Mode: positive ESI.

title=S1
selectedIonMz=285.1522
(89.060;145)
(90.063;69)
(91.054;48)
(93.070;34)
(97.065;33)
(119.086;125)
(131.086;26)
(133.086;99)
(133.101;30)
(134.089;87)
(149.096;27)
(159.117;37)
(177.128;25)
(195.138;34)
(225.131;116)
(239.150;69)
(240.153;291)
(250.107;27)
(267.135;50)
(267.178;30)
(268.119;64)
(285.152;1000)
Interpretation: Best ion formula, uncertain: C15H25O3S+. A better scan would help confirm this. Estimated probability 0.83. tR 2.4 min.
Peak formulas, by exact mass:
  m/z 285.152 C15H25O3S+ precursor
  m/z 225.131 C13H21OS+ loss of C2H4O2
  m/z 195.138 C12H19O2+ loss of C3H6OS
  m/z 177.128 C12H17O+ loss of C3H8O2S
  m/z 159.117 C12H15+ loss of C3H10O3S
  m/z 149.096 C10H13O+ loss of C5H12O2S
  m/z 131.086 C10H11+ loss of C5H14O3S
  m/z 119.086 C9H11+ loss of C6H14O3S
  m/z 97.065 C6H9O+ loss of C9H16O2S
  m/z 93.070 C7H9+ loss of C8H16O3S
  m/z 91.054 C7H7+ loss of C8H18O3S

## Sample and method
Source given for the study: Ocean Environmental Samples
Acquired on: Q Exactive
Study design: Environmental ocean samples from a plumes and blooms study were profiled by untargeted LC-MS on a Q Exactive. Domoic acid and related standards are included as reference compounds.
Run details: method: Q Exactive LC-MS
Dataset: 220420 PlumesBlooms EnvMetabOrbi
MassIVE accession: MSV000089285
